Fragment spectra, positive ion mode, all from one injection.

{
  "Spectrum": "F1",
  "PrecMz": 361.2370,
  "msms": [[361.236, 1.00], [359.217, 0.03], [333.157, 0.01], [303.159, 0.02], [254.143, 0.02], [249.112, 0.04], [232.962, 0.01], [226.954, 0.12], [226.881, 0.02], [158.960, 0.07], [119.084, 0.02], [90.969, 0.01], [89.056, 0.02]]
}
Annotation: Ion formula probably C20H34NaO4+. This scan alone may not settle the call. RT = 14.5 min

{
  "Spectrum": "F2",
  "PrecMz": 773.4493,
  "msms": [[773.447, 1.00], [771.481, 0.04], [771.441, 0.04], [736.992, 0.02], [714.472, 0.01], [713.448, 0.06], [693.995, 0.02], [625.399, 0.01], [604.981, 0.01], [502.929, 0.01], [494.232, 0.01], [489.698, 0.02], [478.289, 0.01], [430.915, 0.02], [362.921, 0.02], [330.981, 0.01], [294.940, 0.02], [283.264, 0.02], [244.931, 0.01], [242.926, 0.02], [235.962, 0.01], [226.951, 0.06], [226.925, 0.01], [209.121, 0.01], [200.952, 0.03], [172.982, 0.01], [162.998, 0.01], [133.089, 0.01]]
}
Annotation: Ion formula probably C41H66NaO12+. This scan alone may not settle the call. RT = 14.5 min

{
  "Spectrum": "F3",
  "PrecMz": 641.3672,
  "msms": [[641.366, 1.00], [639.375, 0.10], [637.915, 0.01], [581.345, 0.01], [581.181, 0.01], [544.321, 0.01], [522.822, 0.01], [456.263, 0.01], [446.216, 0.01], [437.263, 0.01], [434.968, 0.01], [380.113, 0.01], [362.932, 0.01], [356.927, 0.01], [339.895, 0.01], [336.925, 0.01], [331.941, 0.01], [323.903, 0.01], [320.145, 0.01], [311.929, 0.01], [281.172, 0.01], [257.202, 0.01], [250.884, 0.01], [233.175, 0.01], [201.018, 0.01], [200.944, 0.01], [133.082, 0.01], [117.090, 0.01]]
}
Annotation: The ion is C32H58KO10+. This ion alone may not settle the call. RT = 14.5 min

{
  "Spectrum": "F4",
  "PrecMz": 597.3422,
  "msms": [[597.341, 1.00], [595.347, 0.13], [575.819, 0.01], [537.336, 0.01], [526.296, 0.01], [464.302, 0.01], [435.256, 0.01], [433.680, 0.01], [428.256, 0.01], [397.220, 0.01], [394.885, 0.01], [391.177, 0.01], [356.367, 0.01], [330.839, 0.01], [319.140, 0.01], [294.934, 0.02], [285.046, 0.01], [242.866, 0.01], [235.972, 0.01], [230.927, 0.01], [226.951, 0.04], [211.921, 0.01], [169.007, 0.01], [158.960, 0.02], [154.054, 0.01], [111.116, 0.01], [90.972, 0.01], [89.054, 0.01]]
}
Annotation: The ion is C30H54KO9+. This ion alone may not settle the call. RT = 14.5 min

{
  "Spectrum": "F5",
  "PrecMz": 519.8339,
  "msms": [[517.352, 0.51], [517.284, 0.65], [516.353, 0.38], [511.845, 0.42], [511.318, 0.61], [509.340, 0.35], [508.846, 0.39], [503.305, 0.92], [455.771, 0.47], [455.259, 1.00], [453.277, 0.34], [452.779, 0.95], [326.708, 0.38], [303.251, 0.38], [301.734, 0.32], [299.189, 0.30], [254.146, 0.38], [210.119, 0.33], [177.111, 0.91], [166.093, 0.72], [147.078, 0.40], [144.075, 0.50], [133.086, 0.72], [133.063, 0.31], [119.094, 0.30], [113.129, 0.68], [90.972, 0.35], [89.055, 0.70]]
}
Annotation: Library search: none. No formula scored well. Small ions: 144.075 C5H10N3O2+. RT = 14.5 min

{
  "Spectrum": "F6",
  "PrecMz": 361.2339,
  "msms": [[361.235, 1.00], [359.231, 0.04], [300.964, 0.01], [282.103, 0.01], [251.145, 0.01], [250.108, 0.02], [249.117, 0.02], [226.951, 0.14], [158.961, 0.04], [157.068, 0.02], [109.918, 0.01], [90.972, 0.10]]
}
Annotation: Ion formula probably C20H34NaO4+. This scan alone may not settle the call. RT = 14.5 min

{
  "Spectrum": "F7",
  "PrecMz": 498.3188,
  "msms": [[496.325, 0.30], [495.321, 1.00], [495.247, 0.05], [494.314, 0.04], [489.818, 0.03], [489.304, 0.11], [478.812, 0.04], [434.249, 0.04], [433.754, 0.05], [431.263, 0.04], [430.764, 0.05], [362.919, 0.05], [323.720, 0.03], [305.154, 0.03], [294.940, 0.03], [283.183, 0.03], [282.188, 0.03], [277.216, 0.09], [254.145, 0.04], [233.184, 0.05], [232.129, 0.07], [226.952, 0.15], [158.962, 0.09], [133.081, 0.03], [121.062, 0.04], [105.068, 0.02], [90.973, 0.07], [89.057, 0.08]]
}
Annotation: Ion formula probably C23H49NO8P+. This spectrum alone may not be enough to confirm it. Some main peaks are unassigned, so the spectrum may be mixed. RT = 14.5 min

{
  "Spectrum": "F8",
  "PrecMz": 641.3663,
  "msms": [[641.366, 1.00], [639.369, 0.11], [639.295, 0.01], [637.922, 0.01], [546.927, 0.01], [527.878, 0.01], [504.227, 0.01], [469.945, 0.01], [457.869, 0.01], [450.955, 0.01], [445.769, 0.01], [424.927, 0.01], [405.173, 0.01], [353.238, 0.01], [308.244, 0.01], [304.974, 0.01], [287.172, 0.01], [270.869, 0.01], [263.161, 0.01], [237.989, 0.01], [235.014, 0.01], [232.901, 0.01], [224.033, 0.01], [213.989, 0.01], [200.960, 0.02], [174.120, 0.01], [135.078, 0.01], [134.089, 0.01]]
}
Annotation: The ion is C32H58KO10+. This ion alone may not settle the call. RT = 14.5 min

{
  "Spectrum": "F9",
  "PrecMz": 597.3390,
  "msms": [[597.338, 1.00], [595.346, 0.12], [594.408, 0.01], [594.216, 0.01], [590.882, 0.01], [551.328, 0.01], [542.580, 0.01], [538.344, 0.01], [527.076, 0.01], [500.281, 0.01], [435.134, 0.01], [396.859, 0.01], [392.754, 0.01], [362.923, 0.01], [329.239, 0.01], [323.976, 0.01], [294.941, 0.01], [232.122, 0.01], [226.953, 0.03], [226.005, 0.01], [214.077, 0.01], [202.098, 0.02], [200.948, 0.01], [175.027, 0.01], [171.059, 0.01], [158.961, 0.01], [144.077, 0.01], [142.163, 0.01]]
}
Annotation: The ion is C30H54KO9+. This ion alone may not settle the call. RT = 14.5 min

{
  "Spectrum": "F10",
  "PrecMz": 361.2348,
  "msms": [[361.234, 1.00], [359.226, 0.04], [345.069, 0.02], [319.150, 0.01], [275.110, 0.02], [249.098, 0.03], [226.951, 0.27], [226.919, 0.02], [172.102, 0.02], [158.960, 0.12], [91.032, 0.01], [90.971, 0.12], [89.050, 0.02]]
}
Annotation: Ion formula probably C20H34NaO4+. This scan alone may not settle the call. RT = 14.5 min

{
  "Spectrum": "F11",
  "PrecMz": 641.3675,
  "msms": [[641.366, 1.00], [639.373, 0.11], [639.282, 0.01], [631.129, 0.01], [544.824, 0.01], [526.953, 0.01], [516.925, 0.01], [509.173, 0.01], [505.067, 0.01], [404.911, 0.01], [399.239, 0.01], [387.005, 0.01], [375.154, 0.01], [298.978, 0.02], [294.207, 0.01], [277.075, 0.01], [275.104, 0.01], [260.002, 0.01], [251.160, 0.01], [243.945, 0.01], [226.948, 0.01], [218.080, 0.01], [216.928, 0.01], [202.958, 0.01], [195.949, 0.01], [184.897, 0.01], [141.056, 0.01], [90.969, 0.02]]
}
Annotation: The ion is C32H58KO10+. This ion alone may not settle the call. RT = 14.5 min

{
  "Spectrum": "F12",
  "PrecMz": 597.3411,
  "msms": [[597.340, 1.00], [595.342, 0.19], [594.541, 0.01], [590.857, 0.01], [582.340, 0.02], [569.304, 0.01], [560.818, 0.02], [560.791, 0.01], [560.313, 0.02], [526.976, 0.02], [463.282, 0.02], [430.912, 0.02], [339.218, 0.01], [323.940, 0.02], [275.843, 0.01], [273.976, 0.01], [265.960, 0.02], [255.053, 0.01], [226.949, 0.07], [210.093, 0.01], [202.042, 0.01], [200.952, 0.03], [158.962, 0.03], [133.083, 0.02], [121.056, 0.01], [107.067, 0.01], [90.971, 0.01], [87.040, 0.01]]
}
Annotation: The ion is C30H54KO9+. This ion alone may not settle the call. RT = 14.5 min

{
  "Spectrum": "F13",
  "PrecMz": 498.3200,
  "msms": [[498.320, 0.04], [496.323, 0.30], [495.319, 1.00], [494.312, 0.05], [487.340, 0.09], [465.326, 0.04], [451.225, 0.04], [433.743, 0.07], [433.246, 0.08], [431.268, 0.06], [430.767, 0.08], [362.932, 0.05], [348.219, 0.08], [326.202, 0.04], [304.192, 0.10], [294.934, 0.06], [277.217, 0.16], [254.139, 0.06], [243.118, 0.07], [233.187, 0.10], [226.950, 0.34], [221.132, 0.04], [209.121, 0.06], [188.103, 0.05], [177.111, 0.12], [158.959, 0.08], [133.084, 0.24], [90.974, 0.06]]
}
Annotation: Ion formula probably C23H49NO8P+. This spectrum alone may not be enough to confirm it. Some main peaks are unassigned, so the spectrum may be mixed. RT = 14.5 min

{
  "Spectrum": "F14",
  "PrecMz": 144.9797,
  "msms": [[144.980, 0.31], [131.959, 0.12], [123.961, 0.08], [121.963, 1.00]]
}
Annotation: Likely inorganic or metal-containing ion. This scan alone may not settle the call. (p = 0.71). RT = 14.6 min

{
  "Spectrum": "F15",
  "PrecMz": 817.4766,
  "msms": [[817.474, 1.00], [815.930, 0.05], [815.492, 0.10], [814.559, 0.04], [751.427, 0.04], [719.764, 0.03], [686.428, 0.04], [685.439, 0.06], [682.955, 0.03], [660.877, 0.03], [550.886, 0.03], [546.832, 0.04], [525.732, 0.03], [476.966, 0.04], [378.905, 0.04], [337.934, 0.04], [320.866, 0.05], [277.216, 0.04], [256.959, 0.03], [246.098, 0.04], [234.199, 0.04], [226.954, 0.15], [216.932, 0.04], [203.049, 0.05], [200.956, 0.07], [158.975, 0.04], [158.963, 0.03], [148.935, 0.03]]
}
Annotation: Ion formula probably C40H74KO14+. This ion alone may not settle the call. RT = 14.6 min

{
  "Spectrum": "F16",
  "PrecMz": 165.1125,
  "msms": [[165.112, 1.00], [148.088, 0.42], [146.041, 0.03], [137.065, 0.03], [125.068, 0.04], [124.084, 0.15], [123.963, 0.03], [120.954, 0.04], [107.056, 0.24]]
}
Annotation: The ion is C8H13N4+. This scan alone may not settle the call. RT = 14.6 min

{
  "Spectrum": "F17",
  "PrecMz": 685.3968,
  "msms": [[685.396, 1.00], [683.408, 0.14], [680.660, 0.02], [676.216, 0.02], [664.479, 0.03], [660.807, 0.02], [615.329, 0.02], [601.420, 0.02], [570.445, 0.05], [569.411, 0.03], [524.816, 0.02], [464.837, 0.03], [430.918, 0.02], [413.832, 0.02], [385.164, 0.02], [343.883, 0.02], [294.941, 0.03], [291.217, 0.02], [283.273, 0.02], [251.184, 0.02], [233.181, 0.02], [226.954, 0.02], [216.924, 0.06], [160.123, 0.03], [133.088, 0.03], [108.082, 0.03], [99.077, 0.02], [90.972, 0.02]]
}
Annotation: The ion is C34H62KO11+. This ion alone may not settle the call. RT = 14.6 min

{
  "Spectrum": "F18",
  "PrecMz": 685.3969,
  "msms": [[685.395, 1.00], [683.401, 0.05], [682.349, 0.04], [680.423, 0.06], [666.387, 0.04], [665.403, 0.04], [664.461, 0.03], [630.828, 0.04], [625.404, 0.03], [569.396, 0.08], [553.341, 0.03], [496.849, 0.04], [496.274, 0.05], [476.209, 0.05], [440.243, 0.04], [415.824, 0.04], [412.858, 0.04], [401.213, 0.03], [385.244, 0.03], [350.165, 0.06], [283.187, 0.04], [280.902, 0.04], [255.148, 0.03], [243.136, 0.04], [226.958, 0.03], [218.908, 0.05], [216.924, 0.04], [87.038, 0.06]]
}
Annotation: Ion formula probably C34H62KO11+. This ion alone may not settle the call. RT = 14.6 min

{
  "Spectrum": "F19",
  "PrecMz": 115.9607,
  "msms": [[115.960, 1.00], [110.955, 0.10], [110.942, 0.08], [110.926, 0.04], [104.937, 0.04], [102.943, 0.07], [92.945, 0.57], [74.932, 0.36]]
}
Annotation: Likely inorganic or metal-containing ion. (p = 0.80). RT = 14.7 min

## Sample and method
Organism or sample type: Citrus sinensis
MS platform: maXis 4G
Extract: ethanol (100%)
Material: leaf
Dataset: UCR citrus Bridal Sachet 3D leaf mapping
Tags: citrus, orange, HLB, greening, leaf
